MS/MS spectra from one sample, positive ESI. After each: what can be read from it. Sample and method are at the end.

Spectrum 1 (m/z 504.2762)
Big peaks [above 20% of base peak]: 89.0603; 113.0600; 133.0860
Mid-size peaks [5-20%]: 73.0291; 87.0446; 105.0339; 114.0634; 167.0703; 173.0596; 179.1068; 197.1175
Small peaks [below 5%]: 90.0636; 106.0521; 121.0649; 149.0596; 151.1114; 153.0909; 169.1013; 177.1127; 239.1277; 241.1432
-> By mass alone: 89.0603 C4H9O2+, 87.0446 C4H7O2+, 73.0291 C3H5O2+. Commonly read as 89.0603 (polyethylene glycol unit), though other structures fit. Formula candidates: C24H42NO10+ (score 0.09, explains 90%). Retention time: 838 s.

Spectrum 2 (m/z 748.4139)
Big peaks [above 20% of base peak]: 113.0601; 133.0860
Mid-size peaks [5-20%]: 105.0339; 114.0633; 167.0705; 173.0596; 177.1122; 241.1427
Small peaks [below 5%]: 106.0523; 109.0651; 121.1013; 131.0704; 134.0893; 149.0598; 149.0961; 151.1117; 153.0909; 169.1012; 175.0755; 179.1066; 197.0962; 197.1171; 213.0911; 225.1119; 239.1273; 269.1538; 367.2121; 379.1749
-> Formula candidates: C36H62NO15+ (score 0.27, explains 92%). Retention time: 838 s.

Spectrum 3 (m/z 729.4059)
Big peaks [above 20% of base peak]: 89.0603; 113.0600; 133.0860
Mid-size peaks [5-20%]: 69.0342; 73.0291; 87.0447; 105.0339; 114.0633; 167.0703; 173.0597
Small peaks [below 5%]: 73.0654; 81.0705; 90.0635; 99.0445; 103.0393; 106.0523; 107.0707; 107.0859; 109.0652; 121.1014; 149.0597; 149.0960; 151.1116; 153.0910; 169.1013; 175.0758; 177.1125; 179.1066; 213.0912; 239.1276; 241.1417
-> By mass alone: 89.0603 C4H9O2+, 87.0447 C4H7O2+, 73.0291 C3H5O2+. Commonly read as 89.0603 (polyethylene glycol unit), though other structures fit. Formula candidates: C37H61O14+ (score 0.13, explains 93%). Retention time: 839 s.

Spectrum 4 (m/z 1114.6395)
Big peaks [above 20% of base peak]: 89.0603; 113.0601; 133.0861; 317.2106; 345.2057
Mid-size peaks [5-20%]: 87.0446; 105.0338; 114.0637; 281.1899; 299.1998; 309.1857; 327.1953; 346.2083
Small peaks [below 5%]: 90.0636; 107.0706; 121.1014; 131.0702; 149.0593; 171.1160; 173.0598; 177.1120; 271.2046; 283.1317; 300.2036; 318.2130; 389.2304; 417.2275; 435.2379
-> By mass alone: 89.0603 C4H9O2+, 87.0446 C4H7O2+. Commonly read as 89.0603 (polyethylene glycol unit), though other structures fit. Retention time: 839 s.

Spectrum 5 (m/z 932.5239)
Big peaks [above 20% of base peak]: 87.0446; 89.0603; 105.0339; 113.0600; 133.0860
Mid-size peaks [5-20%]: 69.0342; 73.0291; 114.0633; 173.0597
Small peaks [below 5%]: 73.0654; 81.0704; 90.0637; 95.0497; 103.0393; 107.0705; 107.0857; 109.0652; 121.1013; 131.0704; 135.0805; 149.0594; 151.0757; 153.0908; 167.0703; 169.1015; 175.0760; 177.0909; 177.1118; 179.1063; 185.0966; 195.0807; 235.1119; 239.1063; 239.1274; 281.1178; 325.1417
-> By mass alone: 89.0603 C4H9O2+, 87.0446 C4H7O2+, 73.0291 C3H5O2+. Commonly read as 89.0603 (polyethylene glycol unit), though other structures fit. Retention time: 839 s.

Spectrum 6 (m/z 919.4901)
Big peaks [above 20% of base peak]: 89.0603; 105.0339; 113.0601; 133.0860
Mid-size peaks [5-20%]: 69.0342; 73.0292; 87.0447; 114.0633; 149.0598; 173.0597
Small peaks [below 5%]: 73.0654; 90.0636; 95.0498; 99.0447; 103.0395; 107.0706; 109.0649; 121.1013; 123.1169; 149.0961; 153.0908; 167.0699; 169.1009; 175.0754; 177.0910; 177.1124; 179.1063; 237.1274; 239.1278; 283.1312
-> By mass alone: 89.0603 C4H9O2+, 87.0447 C4H7O2+, 73.0292 C3H5O2+. Commonly read as 89.0603 (polyethylene glycol unit), though other structures fit. Retention time: 840 s.

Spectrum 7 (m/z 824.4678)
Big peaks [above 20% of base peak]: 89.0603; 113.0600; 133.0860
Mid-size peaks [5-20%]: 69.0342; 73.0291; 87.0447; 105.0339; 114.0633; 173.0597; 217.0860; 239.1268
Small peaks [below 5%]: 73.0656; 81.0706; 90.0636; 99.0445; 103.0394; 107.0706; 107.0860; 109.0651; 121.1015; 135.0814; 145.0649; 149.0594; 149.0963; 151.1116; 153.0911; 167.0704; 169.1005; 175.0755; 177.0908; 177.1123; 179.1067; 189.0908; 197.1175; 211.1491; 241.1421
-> By mass alone: 89.0603 C4H9O2+, 87.0447 C4H7O2+, 73.0291 C3H5O2+. Commonly read as 89.0603 (polyethylene glycol unit), though other structures fit. Retention time: 841 s.

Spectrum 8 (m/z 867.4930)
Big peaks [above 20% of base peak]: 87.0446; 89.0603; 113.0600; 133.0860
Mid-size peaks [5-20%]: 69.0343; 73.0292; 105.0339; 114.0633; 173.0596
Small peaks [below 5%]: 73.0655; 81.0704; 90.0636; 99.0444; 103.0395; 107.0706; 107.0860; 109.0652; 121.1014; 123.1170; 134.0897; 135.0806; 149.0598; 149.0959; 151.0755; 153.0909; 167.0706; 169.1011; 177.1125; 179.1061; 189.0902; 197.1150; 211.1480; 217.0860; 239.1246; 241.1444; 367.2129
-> By mass alone: 89.0603 C4H9O2+, 87.0446 C4H7O2+, 73.0292 C3H5O2+. Commonly read as 89.0603 (polyethylene glycol unit), though other structures fit. Retention time: 841 s.

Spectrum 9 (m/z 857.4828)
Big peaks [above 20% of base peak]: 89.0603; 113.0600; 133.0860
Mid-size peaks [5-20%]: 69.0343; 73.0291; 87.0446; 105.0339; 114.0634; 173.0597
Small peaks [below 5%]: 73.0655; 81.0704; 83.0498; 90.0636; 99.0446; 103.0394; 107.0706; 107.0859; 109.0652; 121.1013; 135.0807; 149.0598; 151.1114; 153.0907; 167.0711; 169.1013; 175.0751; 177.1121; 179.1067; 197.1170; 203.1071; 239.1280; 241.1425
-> By mass alone: 89.0603 C4H9O2+, 87.0446 C4H7O2+, 73.0291 C3H5O2+. Commonly read as 89.0603 (polyethylene glycol unit), though other structures fit. Retention time: 841 s.

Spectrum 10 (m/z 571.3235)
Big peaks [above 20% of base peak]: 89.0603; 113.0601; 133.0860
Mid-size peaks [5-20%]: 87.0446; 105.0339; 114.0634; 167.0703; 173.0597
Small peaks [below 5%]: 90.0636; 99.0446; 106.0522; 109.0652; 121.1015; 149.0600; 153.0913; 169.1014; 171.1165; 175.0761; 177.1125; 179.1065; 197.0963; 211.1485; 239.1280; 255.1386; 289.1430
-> By mass alone: 89.0603 C4H9O2+, 87.0446 C4H7O2+. Commonly read as 89.0603 (polyethylene glycol unit), though other structures fit. Formula candidates: C33H47O8+ (score 0.13, explains 89%); C31H48NaO8+ (score 0.09, explains 89%). Retention time: 842 s.

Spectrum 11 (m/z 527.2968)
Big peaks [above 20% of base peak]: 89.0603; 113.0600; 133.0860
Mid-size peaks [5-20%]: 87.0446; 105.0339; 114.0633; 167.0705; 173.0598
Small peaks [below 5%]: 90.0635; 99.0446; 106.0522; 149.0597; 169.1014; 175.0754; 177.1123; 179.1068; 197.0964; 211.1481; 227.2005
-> By mass alone: 89.0603 C4H9O2+, 87.0446 C4H7O2+. Commonly read as 89.0603 (polyethylene glycol unit), though other structures fit. Formula candidates: C31H43O7+ (score 0.08, explains 89%). Retention time: 842 s.

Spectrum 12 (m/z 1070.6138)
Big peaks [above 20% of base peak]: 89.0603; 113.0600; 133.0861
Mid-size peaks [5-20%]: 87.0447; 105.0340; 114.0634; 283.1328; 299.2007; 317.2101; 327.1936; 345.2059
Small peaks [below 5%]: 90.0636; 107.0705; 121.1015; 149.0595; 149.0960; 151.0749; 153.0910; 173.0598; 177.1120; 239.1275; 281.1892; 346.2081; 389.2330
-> By mass alone: 89.0603 C4H9O2+, 87.0447 C4H7O2+. Commonly read as 89.0603 (polyethylene glycol unit), though other structures fit. Retention time: 843 s.

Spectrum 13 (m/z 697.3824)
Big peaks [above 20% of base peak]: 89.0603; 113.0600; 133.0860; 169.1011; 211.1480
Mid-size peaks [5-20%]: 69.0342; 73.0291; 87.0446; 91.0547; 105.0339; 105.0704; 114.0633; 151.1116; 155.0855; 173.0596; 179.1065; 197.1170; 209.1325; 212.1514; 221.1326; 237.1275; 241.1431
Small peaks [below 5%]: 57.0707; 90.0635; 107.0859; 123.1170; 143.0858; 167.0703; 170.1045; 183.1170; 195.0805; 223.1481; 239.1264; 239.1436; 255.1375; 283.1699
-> By mass alone: 89.0603 C4H9O2+, 87.0446 C4H7O2+, 73.0291 C3H5O2+. Commonly read as 89.0603 (polyethylene glycol unit), though other structures fit. Formula candidates: C36H57O13+ (score 0.16, explains 94%). Retention time: 844 s.

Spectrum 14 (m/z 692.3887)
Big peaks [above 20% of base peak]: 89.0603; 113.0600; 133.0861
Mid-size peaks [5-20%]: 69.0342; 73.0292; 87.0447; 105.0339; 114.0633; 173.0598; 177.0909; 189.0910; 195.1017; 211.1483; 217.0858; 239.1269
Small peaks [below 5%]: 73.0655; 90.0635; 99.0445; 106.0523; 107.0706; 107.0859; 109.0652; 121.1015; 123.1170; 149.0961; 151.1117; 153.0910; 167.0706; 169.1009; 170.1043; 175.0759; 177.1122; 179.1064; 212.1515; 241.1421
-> By mass alone: 89.0603 C4H9O2+, 87.0447 C4H7O2+, 73.0292 C3H5O2+. Commonly read as 89.0603 (polyethylene glycol unit), though other structures fit. Formula candidates: C33H58NO14+ (score 0.12, explains 93%). Retention time: 844 s.

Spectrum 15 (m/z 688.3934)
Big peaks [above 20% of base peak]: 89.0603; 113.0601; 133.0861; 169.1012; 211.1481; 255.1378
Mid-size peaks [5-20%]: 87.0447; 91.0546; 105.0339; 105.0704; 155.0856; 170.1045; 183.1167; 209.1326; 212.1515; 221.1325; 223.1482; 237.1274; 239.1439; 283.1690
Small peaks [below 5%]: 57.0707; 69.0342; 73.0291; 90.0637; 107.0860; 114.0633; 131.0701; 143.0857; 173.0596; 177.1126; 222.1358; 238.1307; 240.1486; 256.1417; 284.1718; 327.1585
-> By mass alone: 89.0603 C4H9O2+, 87.0447 C4H7O2+. Commonly read as 89.0603 (polyethylene glycol unit), though other structures fit. Retention time: 844 s.

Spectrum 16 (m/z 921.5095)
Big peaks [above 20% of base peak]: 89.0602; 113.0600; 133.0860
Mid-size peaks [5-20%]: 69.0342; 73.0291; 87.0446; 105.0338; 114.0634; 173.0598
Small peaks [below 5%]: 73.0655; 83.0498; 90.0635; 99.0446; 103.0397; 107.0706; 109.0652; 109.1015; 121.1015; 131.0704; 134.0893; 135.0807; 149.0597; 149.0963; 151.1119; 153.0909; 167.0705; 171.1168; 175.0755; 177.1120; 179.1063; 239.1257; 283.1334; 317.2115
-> By mass alone: 89.0602 C4H9O2+, 87.0446 C4H7O2+, 73.0291 C3H5O2+. Commonly read as 89.0602 (polyethylene glycol unit), though other structures fit. Retention time: 844 s.

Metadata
Organism: Theonella swinhoei
Instrument: Q Exactive
Strain: yellow chemotype
Study: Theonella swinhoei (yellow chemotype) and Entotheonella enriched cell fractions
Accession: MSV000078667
